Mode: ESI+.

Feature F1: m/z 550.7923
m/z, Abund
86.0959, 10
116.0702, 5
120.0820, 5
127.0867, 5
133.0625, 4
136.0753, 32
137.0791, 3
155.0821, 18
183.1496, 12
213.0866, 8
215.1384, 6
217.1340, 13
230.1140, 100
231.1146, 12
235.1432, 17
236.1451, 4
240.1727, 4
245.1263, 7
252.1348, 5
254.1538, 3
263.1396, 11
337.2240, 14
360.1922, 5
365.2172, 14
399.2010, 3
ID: Low-mass fragments fit 116.0702 C5H10NO2+, 86.0959 C5H12N+. No formula scored well. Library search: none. Elutes at 165 s.

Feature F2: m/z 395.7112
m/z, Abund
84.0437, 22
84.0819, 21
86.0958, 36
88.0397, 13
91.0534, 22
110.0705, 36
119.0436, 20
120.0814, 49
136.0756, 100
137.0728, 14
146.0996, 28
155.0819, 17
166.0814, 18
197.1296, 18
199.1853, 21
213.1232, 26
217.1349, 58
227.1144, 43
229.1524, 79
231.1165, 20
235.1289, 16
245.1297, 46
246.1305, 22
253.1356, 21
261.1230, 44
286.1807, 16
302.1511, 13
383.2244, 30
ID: Low-mass fragments fit 120.0814 C8H10N+, 88.0397 C3H6NO2+, 86.0958 C5H12N+, 84.0437 C4H6NO+. No formula scored well. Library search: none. Elutes at 166 s.

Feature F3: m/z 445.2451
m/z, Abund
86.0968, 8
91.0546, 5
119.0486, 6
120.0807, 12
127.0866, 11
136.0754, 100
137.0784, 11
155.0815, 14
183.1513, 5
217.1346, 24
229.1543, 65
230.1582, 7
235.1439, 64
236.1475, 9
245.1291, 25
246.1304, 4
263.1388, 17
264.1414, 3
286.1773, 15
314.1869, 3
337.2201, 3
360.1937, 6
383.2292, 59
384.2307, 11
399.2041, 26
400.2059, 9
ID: Mass differences fit C2H6O to 399.2041. Low-mass fragments fit 120.0807 C8H10N+, 86.0968 C5H12N+. No formula scored well. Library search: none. Elutes at 169 s.

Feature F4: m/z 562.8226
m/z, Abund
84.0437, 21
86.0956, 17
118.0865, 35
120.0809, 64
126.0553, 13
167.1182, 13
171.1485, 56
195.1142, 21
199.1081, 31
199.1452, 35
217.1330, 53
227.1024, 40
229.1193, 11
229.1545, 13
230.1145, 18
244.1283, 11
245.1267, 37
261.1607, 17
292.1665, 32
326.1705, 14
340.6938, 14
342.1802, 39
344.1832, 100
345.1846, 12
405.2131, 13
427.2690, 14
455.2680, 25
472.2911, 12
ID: Low-mass fragments fit 167.1182 C9H15N2O+, 126.0553 C6H8NO2+, 120.0809 C8H10N+, 118.0865 C5H12NO2+, 86.0956 C5H12N+, 84.0437 C4H6NO+. No formula scored well. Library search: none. Elutes at 169 s.

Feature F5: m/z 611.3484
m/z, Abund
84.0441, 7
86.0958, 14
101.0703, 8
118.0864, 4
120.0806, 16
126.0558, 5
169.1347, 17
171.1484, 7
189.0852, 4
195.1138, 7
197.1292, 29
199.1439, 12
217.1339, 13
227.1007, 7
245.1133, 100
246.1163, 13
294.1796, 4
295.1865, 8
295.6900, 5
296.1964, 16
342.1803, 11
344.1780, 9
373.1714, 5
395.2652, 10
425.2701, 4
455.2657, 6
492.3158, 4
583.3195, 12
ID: Low-mass fragments fit 120.0806 C8H10N+, 101.0703 C4H9N2O+, 86.0958 C5H12N+, 84.0441 C4H6NO+. No formula scored well. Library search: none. Elutes at 170 s.

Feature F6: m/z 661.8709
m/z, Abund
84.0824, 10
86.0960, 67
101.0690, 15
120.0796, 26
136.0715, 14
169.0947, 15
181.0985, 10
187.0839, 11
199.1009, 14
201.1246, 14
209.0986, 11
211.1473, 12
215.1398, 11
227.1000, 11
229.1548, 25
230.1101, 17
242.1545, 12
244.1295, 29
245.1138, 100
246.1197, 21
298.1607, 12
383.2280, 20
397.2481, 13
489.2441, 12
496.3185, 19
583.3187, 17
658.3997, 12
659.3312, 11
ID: Low-mass fragments fit 86.0960 C5H12N+. No formula scored well. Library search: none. Elutes at 170 s.

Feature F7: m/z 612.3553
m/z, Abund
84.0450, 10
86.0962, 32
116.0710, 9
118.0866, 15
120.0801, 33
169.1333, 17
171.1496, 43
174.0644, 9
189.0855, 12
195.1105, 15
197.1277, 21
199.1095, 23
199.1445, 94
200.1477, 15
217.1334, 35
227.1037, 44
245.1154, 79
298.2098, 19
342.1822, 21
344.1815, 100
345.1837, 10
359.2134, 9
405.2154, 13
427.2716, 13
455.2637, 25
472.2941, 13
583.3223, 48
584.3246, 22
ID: Low-mass fragments fit 171.1496 C9H19N2O+, 120.0801 C8H10N+, 118.0866 C5H12NO2+, 116.0710 C5H10NO2+, 86.0962 C5H12N+, 84.0450 C4H6NO+. No formula scored well. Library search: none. Elutes at 171 s.

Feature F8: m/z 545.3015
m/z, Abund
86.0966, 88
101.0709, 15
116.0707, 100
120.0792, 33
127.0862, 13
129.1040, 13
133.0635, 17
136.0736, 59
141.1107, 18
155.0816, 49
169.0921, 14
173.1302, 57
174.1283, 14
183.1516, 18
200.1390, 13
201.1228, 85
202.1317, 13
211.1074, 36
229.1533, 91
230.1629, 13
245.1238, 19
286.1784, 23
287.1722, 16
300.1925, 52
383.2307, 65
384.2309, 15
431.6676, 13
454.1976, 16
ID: Low-mass fragments fit 174.1283 C12H16N+, 116.0707 C5H10NO2+, 101.0709 C4H9N2O+, 86.0966 C5H12N+. No formula scored well. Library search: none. Elutes at 173 s.

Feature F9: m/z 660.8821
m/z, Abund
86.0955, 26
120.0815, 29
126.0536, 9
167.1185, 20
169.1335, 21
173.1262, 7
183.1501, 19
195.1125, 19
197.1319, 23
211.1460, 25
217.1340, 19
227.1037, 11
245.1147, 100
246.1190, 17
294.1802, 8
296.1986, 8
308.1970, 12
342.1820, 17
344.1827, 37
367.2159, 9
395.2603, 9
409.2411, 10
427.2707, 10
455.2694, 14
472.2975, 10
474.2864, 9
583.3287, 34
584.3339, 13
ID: Low-mass fragments fit 167.1185 C9H15N2O+, 120.0815 C8H10N+, 86.0955 C5H12N+. No formula scored well. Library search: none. Elutes at 175 s.

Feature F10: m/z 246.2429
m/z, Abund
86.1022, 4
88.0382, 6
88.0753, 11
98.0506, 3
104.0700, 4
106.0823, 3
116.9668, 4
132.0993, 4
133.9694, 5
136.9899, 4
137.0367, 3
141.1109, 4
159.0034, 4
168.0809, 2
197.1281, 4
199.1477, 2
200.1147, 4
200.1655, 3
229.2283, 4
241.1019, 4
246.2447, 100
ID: Low-mass fragments fit 104.0700 C4H10NO2+, 88.0753 C4H10NO+. No formula scored well. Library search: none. Elutes at 181 s.

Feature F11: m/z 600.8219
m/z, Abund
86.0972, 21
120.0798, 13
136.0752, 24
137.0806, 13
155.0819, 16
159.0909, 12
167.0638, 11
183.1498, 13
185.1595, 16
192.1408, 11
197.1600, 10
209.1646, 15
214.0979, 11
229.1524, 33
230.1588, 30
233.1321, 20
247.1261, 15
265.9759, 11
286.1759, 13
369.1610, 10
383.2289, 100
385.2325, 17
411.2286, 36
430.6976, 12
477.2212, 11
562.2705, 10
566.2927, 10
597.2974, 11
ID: Low-mass fragments fit 159.0909 C10H11N2+, 86.0972 C5H12N+. No formula scored well. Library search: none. Elutes at 182 s.

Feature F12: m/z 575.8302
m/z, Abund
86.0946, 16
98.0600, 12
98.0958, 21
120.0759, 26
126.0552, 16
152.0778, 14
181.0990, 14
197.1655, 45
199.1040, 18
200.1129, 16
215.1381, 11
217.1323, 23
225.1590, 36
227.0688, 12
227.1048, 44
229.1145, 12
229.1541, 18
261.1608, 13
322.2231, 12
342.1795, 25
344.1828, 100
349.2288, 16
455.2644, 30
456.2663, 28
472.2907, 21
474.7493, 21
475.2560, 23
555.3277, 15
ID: Low-mass fragments fit 126.0552 C6H8NO2+, 98.0958 C6H12N+. No formula scored well. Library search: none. Elutes at 183 s.

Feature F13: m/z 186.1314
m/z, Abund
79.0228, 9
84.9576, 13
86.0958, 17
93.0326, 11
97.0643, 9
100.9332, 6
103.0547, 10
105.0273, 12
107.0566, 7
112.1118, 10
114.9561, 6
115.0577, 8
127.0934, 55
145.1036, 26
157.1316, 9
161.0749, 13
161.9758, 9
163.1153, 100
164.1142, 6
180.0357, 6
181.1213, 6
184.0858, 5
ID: Low-mass fragments fit 112.1118 C7H14N+, 86.0958 C5H12N+. No formula scored well. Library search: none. Elutes at 184 s.

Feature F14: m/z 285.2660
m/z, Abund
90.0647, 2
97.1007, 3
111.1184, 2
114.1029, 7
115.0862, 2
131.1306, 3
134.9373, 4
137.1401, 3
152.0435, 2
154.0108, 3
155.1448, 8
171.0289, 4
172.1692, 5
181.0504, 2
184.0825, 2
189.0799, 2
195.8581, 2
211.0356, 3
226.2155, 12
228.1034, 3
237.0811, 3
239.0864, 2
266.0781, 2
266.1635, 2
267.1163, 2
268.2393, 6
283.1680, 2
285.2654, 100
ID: Tentative composition C15H33N4O+. Elutes at 184 s.

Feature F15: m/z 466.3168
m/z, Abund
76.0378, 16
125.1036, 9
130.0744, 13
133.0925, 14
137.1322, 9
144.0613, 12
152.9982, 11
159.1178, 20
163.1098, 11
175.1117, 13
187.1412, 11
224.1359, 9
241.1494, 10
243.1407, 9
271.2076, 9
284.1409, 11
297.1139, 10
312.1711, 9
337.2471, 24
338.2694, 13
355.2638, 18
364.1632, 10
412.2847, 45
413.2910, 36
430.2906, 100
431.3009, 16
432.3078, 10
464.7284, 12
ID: Ion formula C26H44NO6+; adduct and structure open. This scan alone may not settle the call. Elutes at 186 s.

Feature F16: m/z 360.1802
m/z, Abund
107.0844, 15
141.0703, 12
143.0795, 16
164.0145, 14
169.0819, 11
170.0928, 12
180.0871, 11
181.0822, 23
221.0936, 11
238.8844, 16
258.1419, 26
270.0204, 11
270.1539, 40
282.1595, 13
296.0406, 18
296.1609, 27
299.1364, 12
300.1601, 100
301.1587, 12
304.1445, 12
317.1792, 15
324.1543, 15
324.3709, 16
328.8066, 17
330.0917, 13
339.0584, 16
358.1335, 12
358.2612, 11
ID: Mass differences fit C2H4O2 to 300.1601. Low-mass fragments fit 141.0703 C11H9+. No formula scored well. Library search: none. Elutes at 191 s.

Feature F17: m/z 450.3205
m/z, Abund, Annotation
76.0399, 12, C2H6NO2+
81.0699, 6, C6H9+
85.0638, 3, 
119.0862, 5, C9H11+
133.1027, 9, 
135.1162, 7, C10H15+
145.1022, 4, 
159.1245, 4, 
161.1372, 6, 
163.1533, 4, 
175.1476, 11, C13H19+
191.1489, 3, 
201.1628, 8, C15H21+
215.1795, 6, C16H23+
252.1597, 8, C14H22NO3+
327.2011, 3, 
334.2393, 4, C20H32NO3+
339.2686, 8, C24H35O+
340.2988, 3, 
358.2784, 5, 
366.2563, 3, 
369.1536, 4, 
406.2185, 3, 
412.2893, 5, 
414.2992, 100, C26H40NO3+
415.3007, 18, 
416.3044, 6, 
432.3057, 9, 
ID: Likely formula C26H43NO5 ([M+H]+, ion C26H44NO5+). Likely class: Steroids and steroid derivatives. This scan alone may not settle the call. Elutes at 194 s.
Ranked candidates for C26H43NO5 [M+H]+: glycodeoxycholic acid, CC(CCC(=O)NCC(=O)O)C1CCC2C3CCC4CC(O)CCC4(C)C3CC(O)C12C, p=24% | Glycohyodeoxycholic acid, CC(CCC(=O)NCC(=O)O)C1CCC2C3CC(O)C4CC(O)CCC4(C)C3CCC12C, p=4% | not listed, p=72%

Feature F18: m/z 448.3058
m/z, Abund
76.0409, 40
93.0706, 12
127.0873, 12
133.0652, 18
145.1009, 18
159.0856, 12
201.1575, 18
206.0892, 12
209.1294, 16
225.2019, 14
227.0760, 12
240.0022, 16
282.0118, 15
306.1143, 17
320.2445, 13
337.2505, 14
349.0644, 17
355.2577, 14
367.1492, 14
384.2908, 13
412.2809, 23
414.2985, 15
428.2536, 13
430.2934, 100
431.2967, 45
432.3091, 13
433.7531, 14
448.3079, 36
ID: Ion formula C26H42NO5+; adduct and structure open. Some main peaks are unassigned, so the spectrum may be mixed. Elutes at 198 s.

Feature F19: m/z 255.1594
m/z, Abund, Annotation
95.0859, 8, C7H11+
107.0840, 6, C8H11+
109.0737, 5, 
109.1014, 5, C8H13+
110.1060, 5, 
125.0964, 9, C8H13O+
128.0005, 7, 
137.0971, 13, 
139.0628, 5, 
149.1330, 9, C11H17+
151.1165, 7, 
151.1462, 28, 
153.0886, 10, 
162.9573, 9, 
163.0774, 6, 
164.9860, 6, 
175.1468, 5, C13H19+
177.1217, 6, 
188.0696, 8, 
193.1659, 14, 
193.9823, 5, 
195.1366, 100, C12H19O2+
197.1283, 6, 
205.0990, 6, 
213.0508, 9, 
230.9324, 10, 
234.1062, 6, 
255.1579, 13, precursor
ID: Likely formula C14H22O4 ([M+H]+, ion C14H23O4+). Elutes at 203 s.

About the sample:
Study organism: Homo sapiens
Instrument: maXis
Study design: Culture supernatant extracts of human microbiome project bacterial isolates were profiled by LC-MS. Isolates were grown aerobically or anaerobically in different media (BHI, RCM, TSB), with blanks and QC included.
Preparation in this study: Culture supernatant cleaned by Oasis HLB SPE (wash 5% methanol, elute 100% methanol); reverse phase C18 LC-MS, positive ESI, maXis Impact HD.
Run details: extract: SPE, 100% methanol elution; strain: Clostridium sp. KLE 1755; medium: reinforced clostridial medium; material: culture supernatant; setting: anaerobic; method: C18 reverse phase, positive ESI, maXis Impact HD
Data set: HMP cultures full set
